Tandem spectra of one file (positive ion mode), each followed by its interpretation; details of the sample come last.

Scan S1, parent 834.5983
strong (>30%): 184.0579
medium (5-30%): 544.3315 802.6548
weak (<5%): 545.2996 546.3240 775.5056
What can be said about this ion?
Ion formula probably C48H85NO8P+. It comes off at 1154 s.

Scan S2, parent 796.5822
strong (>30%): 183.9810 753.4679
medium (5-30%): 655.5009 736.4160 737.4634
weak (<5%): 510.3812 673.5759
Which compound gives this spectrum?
Ion formula probably C45H83NO8P+. This scan alone may not settle the call. It comes off at 1189 s.

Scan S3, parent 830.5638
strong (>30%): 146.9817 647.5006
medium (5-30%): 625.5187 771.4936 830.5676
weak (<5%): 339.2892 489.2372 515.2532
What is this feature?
Ion C46H82NNaO8P+, likely [M+Na]+ of C46H82NO8P; structure open. It comes off at 1129 s.
Peak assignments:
- m/z 146.9817 C2H5NaO4P+
- m/z 625.5187 C41H69O4+
- m/z 771.4936 C43H73NaO8P+ (C3H9N lost)
- m/z 830.5676 C46H82NNaO8P+ precursor

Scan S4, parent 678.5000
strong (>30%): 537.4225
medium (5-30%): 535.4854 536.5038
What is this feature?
Likely inorganic or metal-containing ion. This scan alone may not settle the call. It comes off at 1080 s.

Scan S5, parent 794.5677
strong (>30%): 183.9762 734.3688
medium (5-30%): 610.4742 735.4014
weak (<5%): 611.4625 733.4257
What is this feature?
Ion formula probably C45H81NO8P+. This scan alone may not settle the call. It comes off at 1085 s.

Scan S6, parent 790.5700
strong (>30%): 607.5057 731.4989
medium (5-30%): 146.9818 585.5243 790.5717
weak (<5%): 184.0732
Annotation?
Ion C44H82NNaO7P+, likely [M+Na]+ of C44H82NO7P; structure open. It comes off at 1195 s.
Peak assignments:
- m/z 146.9818 C2H5NaO4P+
- m/z 585.5243 C39H69O3+
- m/z 731.4989 C41H73NaO7P+ (C3H9N lost)
- m/z 790.5717 C44H82NNaO7P+ precursor

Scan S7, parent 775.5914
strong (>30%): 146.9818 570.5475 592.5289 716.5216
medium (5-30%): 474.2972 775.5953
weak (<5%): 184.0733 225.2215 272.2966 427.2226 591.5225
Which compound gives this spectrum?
Ion formula probably C42H84N2O8P+. This scan alone may not settle the call. It comes off at 1162 s.
Peak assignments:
- m/z 184.0733 C5H15NO4P+
- m/z 474.2972 C24H45NO6P+
- m/z 592.5289 C37H70NO4+ (C5H14NO4P lost)
- m/z 716.5216 C39H75NO8P+ (C3H9N lost)
- m/z 775.5953 C42H84N2O8P+ precursor

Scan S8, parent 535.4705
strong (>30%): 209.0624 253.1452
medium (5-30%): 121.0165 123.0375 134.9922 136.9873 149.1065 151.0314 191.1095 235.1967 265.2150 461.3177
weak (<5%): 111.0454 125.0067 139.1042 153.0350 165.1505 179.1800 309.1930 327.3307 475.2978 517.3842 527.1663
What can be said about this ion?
Composition C34H63O4+; not identified further. This scan alone may not settle the call. It comes off at 1079 s.

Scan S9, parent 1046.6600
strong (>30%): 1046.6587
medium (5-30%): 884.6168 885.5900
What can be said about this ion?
Ion C52H97NNaO18+, likely [M+Na]+ of C52H97NO18; structure open. Another ion of the same compound would help confirm this. It comes off at 1065 s.

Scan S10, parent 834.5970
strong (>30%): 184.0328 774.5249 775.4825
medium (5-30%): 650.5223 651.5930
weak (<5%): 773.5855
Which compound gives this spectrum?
Ion formula probably C48H85NO8P+. This scan alone may not settle the call. It comes off at 1180 s.

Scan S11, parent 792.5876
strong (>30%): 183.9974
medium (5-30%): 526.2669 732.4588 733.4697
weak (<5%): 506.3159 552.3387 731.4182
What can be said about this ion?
Ion formula probably C46H83NO7P+. Much of the strong signal is not assigned to this ion. It comes off at 1191 s.

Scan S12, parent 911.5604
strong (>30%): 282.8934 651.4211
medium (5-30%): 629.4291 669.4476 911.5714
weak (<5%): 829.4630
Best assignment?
Probably PI 38:3, C47H85O13P, as [M+Na]+. This scan alone may not settle the call. It comes off at 1070 s.
Peak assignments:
- m/z 629.4291 C36H63NaO5P+
- m/z 911.5714 C47H85NaO13P+ precursor

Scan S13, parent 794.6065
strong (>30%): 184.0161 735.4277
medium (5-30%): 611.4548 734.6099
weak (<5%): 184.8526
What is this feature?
Ion formula probably C46H85NO7P+. This scan alone may not settle the call. Much of the strong signal is not assigned to this ion. It comes off at 1197 s.

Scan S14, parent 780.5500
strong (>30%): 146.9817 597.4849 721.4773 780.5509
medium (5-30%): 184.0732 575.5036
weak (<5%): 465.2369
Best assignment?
Ion C42H80NNaO8P+, likely [M+Na]+ of C42H80NO8P; structure open. It comes off at 1156 s.
Peak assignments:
- m/z 146.9817 C2H5NaO4P+
- m/z 575.5036 C37H67O4+
- m/z 721.4773 C39H71NaO8P+ (C3H9N lost)
- m/z 780.5509 C42H80NNaO8P+ precursor

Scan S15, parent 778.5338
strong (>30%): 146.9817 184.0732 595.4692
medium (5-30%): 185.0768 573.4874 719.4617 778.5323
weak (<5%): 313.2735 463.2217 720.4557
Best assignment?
Ion formula probably C42H78NNaO8P+. It comes off at 1080 s.
Peak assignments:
- m/z 146.9817 C2H5NaO4P+
- m/z 313.2735 C19H37O3+
- m/z 463.2217 C23H37NaO6P+
- m/z 573.4874 C37H65O4+
- m/z 719.4617 C39H69NaO8P+ (C3H9N lost)
- m/z 720.4557 C38H68NNaO8P+ (C4H10 lost)
- m/z 778.5323 C42H78NNaO8P+ precursor

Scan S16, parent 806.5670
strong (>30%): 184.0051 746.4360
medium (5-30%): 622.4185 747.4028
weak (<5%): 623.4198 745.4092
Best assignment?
Ion formula probably C46H81NO8P+. This scan alone may not settle the call. Much of the strong signal is not assigned to this ion. It comes off at 1072 s.

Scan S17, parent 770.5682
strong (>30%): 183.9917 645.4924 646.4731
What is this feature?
Ion formula probably C43H81NO8P+. This scan alone may not settle the call. It comes off at 1088 s.

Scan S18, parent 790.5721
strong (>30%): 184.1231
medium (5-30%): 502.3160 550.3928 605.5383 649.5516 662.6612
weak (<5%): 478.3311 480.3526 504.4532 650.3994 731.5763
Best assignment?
Ion formula probably C46H81NO7P+. This scan alone may not settle the call. It comes off at 1147 s.

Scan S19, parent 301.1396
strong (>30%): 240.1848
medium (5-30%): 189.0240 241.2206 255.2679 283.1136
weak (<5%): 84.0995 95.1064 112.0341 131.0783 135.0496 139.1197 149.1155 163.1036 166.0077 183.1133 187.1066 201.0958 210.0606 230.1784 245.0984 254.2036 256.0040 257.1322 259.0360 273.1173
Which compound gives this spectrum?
Ion formula probably C16H22NaO4+. This scan alone may not settle the call. It comes off at 1066 s.

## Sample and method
Organism: Homo sapiens
Instrument: LTQ Velos ETD
Study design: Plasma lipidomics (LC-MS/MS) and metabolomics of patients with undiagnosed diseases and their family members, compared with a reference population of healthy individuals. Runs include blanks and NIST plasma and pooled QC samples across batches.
Sample: clinical group: undiagnosed disease network participant (proband or relative); method: LC-MS/MS lipidomics, positive mode; material: blood plasma
Data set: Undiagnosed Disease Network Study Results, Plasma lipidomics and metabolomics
